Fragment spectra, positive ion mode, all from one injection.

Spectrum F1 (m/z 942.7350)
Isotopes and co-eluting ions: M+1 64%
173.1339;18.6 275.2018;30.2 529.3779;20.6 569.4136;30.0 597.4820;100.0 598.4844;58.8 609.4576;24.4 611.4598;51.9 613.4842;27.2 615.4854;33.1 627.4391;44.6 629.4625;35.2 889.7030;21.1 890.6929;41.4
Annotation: Composition C57H100NO9+; not identified further. A better scan would help confirm this. It comes off at 296 s. Collision energy 20.

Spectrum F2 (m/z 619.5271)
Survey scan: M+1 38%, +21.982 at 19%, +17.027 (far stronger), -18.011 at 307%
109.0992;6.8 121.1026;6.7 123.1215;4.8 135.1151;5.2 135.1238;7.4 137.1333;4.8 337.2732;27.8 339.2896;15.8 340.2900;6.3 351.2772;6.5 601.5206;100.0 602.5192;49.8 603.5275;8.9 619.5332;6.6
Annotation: Tentative composition C39H71O5+. It comes off at 326 s. Collision energy 20.
Assigned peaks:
- 137.1333 = C10H17+
- 337.2732 = C21H37O3+
- 339.2896 = C21H39O3+
- 601.5206 = C39H69O4+
- 619.5332 = C39H71O5+ (precursor)

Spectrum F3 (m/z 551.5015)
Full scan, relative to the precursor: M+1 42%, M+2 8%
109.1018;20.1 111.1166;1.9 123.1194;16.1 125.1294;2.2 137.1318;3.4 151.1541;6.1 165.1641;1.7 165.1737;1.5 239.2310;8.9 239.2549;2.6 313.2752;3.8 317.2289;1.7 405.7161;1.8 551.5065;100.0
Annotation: Small ions: 165.1641 C12H21+, 137.1318 C10H17+, 111.1166 C8H15+, 109.1018 C8H13+. It comes off at 336 s. Collision energy 20.

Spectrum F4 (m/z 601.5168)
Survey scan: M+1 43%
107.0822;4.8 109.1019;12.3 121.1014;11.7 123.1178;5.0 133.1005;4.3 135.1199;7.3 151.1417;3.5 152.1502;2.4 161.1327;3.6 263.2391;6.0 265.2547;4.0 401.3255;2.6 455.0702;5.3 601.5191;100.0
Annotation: Tentative composition C39H69O4+. It comes off at 325 s. Collision energy 20.

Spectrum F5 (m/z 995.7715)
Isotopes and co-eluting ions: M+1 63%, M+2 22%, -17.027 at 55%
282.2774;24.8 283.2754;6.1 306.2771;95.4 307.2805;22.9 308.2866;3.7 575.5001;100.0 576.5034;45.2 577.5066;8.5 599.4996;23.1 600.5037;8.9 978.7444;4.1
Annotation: C57H108N2O9P+; most likely C57H104NO9P as [M+NH4]+. No structure assigned. Class: Glycerophospholipids. It comes off at 353 s. Collision energy 20.
Assigned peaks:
- 283.2754 = C17H35N2O+
- 599.4996 = C34H67N2O6+
Ranked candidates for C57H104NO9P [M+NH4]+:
- CCCCCC=CCC=CCCCCCCCC(=O)NCCOP(=O)(O)OCC(COC(=O)CCCCCCCCCCCCCCC)OC(=O)CCCCCCCC=CCC=CCCCCC, p=30%
- CCCCCC=CCC=CCCCCCCCC(=O)NCCOP(=O)(O)OCC(COC(=O)CCCCCCCC=CCC=CCCCCC)OC(=O)CCCCCCCCCCCCCCC, p=23%
- something else, p=47%

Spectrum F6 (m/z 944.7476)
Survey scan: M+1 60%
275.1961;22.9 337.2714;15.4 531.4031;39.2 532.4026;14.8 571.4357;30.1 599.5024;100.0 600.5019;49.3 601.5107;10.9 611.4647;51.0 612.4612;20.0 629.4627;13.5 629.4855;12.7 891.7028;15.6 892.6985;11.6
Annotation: Composition C57H102NO9+; not identified further. Class: Glycerolipids. A better scan would help confirm this. It comes off at 312 s. Collision energy 20.
Assigned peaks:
- 531.4031 = C33H55O5+
- 532.4026 = C32H54NO5+
- 571.4357 = C36H59O5+
- 599.5024 = C39H67O4+
- 600.5019 = C38H66NO4+
- 611.4647 = C39H63O5+
- 612.4612 = C38H62NO5+
- 629.4627 = C35H65O9+
- 891.7028 = C57H95O7+
- 892.6985 = C56H94NO7+

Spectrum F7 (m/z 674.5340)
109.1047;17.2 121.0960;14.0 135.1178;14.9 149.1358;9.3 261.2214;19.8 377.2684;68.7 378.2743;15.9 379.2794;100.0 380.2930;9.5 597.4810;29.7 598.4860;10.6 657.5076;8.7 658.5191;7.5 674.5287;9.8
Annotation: Tentative composition C41H72NO6+. A better scan would help confirm this. It comes off at 307 s. Collision energy 20.

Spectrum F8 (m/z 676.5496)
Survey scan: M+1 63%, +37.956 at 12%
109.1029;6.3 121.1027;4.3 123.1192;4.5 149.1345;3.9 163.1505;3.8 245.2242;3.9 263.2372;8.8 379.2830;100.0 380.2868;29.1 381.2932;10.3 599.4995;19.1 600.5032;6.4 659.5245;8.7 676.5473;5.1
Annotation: Tentative composition C41H74NO6+. It comes off at 324 s. Collision energy 20.
Assigned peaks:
- 263.2372 = C18H31O+
- 379.2830 = C23H39O4+
- 659.5245 = C41H71O6+
- 676.5473 = C41H74NO6+ (precursor)

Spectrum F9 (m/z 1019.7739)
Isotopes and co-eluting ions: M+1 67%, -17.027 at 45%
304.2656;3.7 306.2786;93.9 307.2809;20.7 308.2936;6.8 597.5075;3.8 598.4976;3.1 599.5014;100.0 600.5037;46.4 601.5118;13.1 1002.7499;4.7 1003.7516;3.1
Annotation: C59H108N2O9P+; most likely C59H104NO9P as [M+NH4]+. No structure assigned. Class: Glycerophospholipids. It comes off at 342 s. Collision energy 20.
Assigned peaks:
- 306.2786 = C20H36NO+
- 308.2936 = C20H38NO+
- 1002.7499 = C59H105NO9P+
Ranked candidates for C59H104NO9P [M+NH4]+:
- CCCCCC=CCC=CCCCCCCCC(=O)NCCOP(=O)(O)OCC(COC(=O)CCCCCCCC=CCC=CCCCCC)OC(=O)CCCCCCCC=CCC=CCCCCC, p=30%
- CCCC=CCC=CCCCCCCCC(=O)OCC(COP(=O)(O)OCCNC(=O)CCCCCCCC=CCC=CCCCCC)OC(=O)CCCCCCCCCC=CCC=CCCCCC, p=3%
- CCCCCC=CCC=CCC=CCCCCCCC(=O)OCC(COP(=O)(O)OCCNC(=O)CCCCCCCC=CCC=CCCCCC)OC(=O)CCCCC=CCCCCCCCCC, p=3%
- something else, p=64%

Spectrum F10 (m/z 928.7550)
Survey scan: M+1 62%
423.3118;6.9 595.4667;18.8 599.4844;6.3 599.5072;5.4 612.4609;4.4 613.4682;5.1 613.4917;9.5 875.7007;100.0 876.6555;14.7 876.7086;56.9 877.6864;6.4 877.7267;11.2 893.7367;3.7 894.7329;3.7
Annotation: Tentative composition C57H102NO8+. It comes off at 311 s. Collision energy 20.

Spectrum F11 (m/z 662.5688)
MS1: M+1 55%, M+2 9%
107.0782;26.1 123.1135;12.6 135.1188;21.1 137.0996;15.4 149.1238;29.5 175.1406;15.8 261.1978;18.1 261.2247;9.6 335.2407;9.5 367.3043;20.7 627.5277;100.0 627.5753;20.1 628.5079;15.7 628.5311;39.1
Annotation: Tentative composition C41H76NO5+. Some main peaks are unassigned, so the spectrum may be mixed. It comes off at 333 s. Collision energy 20.

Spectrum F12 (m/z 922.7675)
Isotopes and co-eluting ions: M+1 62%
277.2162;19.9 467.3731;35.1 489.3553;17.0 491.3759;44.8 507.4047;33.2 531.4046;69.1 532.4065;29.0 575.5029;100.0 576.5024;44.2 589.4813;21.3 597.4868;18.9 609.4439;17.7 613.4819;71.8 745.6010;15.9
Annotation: Not annotated. It comes off at 334 s. Collision energy 20.

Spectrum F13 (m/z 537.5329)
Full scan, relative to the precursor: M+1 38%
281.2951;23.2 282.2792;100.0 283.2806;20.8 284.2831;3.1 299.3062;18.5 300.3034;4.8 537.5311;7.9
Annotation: [M+H]+ of C34H68N2O2; a weak lead is N-[2-(hexadecanoylamino)ethyl]hexadecanamide, CCCCCCCCCCCCCCCC(=O)NCCNC(=O)CCCCCCCCCCCCCCC or something close to it. It comes off at 290 s. Collision energy 20.
Assigned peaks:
- 281.2951 = C18H37N2+
- 282.2792 = C18H36NO+
- 299.3062 = C18H39N2O+
- 537.5311 = C34H69N2O2+ (precursor)
Ranked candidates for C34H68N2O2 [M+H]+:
- N-[2-(hexadecanoylamino)ethyl]hexadecanamide, CCCCCCCCCCCCCCCC(=O)NCCNC(=O)CCCCCCCCCCCCCCC, p=68%
- something else, p=32%

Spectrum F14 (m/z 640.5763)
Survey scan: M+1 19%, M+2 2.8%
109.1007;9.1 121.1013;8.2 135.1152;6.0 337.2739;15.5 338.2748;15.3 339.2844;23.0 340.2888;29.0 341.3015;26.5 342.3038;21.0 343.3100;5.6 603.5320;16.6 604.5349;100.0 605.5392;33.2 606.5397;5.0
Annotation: Composition C39H76NO5+; not identified further. The selected precursor is its M+2 isotope peak. It comes off at 346 s. Collision energy 20.

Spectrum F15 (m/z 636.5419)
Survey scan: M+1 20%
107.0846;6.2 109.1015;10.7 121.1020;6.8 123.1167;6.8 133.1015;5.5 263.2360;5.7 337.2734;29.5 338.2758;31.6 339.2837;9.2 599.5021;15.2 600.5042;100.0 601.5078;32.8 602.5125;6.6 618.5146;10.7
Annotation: Small ions: 133.1015 C10H13+, 109.1015 C8H13+. It comes off at 304 s. Collision energy 20.

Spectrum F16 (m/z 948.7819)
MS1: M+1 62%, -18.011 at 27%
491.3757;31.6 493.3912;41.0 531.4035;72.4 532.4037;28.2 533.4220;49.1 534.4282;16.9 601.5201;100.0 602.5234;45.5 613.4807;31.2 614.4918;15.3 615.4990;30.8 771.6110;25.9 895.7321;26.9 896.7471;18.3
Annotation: Tentative composition C57H106NO9+. It comes off at 338 s. Collision energy 20.
Assigned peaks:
- 531.4035 = C33H55O5+
- 533.4220 = C33H57O5+
- 601.5201 = C39H69O4+
- 614.4918 = C39H66O5+•
- 615.4990 = C39H67O5+
- 896.7471 = C57H100O7+•

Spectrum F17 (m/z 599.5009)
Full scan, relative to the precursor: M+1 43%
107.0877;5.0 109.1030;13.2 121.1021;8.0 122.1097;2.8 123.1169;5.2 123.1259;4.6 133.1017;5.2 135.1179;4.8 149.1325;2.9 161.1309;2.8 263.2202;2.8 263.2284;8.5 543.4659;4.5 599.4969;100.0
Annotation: Small ions: 149.1325 C11H17+, 133.1017 C10H13+. It comes off at 305 s. Collision energy 20.

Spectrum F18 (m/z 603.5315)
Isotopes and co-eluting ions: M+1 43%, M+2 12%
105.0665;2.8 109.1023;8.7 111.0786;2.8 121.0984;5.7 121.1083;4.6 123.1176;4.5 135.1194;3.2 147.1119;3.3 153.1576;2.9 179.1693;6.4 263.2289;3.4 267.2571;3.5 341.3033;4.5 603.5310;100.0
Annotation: Tentative composition C39H71O4+. It comes off at 350 s. Collision energy 20.

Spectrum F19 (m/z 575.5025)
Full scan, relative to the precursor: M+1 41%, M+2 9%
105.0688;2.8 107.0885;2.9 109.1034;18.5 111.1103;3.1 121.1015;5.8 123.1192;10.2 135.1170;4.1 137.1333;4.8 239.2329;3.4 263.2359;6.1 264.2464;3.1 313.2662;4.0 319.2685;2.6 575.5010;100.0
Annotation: Tentative composition C37H67O4+. It comes off at 319 s. Collision energy 20.

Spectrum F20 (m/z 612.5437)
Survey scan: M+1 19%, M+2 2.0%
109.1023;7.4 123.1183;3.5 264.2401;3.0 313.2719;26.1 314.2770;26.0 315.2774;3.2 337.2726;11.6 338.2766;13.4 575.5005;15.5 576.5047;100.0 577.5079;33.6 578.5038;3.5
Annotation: Composition C37H72NO5+; not identified further. The selected precursor is its M+2 isotope peak. It comes off at 319 s. Collision energy 20.

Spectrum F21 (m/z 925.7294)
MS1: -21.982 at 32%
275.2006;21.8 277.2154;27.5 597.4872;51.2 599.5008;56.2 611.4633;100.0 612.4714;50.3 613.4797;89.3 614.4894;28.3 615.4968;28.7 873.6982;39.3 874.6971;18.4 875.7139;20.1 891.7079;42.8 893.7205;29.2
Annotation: Tentative composition C57H98NO8+. It comes off at 335 s. Collision energy 20.

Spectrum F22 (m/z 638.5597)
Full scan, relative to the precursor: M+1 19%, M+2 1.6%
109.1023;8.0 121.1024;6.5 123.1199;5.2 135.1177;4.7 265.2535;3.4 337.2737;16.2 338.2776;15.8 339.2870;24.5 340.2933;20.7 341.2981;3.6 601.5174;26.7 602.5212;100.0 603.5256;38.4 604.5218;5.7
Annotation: Tentative composition C39H74NO5+. The selected precursor is its M+2 isotope peak. It comes off at 324 s. Collision energy 20.

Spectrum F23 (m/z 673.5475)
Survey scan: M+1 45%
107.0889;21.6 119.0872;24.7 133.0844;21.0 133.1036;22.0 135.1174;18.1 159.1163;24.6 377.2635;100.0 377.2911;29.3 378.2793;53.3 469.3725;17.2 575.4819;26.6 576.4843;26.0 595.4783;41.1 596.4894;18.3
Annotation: Composition C41H73N2O5+; not identified further. Another ion of the same compound would help confirm this. It comes off at 288 s. Collision energy 20.

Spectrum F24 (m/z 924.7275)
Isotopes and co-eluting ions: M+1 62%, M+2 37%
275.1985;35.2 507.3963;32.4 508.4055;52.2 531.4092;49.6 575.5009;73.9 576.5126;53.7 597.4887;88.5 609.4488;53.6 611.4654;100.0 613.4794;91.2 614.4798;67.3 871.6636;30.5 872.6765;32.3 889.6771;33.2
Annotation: Composition C57H98NO8+; not identified further. A better scan would help confirm this. It comes off at 332 s. Collision energy 20.
Assigned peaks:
- 507.3963 = C38H51+
- 508.4055 = C38H52+•
- 531.4092 = C36H53NO2+•
- 575.5009 = C37H67O4+
- 576.5126 = C40H66NO+
- 597.4887 = C39H65O4+
- 609.4488 = C39H61O5+
- 611.4654 = C39H63O5+
- 613.4794 = C39H65O5+
- 614.4798 = C38H64NO5+
- 872.6765 = C56H90NO6+

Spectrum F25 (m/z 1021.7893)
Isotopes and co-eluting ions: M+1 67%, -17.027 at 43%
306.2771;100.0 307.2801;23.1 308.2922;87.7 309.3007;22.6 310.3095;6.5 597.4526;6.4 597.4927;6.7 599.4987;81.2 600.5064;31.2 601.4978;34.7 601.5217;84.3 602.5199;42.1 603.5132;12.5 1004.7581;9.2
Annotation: C59H110N2O9P+; most likely C59H106NO9P as [M+NH4]+. No structure assigned. It comes off at 359 s. Collision energy 20.
Assigned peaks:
- 310.3095 = C20H40NO+
- 601.4978 = C35H70O5P+
Ranked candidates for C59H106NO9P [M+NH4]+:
- CCCCCC=CCC=CCCCCCCCC(=O)NCCOP(=O)(O)OCC(COC(=O)CCCCCCCC=CCCCCCCCC)OC(=O)CCCCCCCC=CCC=CCCCCC, p=18%
- something else, p=82%

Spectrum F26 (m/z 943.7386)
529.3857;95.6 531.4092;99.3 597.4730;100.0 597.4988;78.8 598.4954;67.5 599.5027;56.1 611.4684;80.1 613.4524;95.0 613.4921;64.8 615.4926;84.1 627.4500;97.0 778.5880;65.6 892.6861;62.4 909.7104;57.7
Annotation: Composition C57H100NO9+; not identified further. Class: Glycerolipids. The selected precursor is its M+1 isotope peak. It comes off at 298 s. Collision energy 20.

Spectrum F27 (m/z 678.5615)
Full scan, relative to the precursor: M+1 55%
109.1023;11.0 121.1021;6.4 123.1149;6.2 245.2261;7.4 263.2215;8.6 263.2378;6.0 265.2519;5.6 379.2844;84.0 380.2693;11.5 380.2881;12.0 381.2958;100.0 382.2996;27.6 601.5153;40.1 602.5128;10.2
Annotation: Tentative composition C41H76NO6+. A better scan would help confirm this. Some main peaks are unassigned, so the spectrum may be mixed. It comes off at 347 s. Collision energy 20.

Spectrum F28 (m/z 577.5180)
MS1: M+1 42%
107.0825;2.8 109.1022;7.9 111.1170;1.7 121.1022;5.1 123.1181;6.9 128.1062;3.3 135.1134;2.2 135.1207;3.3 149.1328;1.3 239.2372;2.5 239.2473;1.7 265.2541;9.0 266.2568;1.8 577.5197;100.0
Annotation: Composition C37H69O4+; not identified further. A better scan would help confirm this. It comes off at 340 s. Collision energy 20.

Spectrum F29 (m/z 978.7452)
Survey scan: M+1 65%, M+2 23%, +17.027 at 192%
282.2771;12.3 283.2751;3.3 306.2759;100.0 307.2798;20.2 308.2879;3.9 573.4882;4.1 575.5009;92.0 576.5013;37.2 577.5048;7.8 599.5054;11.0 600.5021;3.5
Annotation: C57H105NO9P+; most likely C57H104NO9P as [M+H]+. No structure assigned. Class: Glycerophospholipids. It comes off at 355 s. Collision energy 20.
Assigned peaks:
- 573.4882 = C37H65O4+
- 575.5009 = C37H67O4+
- 599.5054 = C39H67O4+
Ranked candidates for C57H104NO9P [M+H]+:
- CCCCCC=CCC=CCCCCCCCC(=O)NCCOP(=O)(O)OCC(COC(=O)CCCCCCCCCCCCCCC)OC(=O)CCCCCCCC=CCC=CCCCCC, p=45%
- CCCCCC=CCC=CCCCCCCCC(=O)NCCOP(=O)(O)OCC(COC(=O)CCCCCCCC=CCC=CCCCCC)OC(=O)CCCCCCCCCCCCCCC, p=25%
- something else, p=30%

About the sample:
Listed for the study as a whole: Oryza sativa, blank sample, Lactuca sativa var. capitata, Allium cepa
MS platform: Waters Xevo G2 Q-Tof
Sample metadata: organism: Glycine max; tissue: seed
Title: Food lipidomics for 155 agricultural plant products
Repository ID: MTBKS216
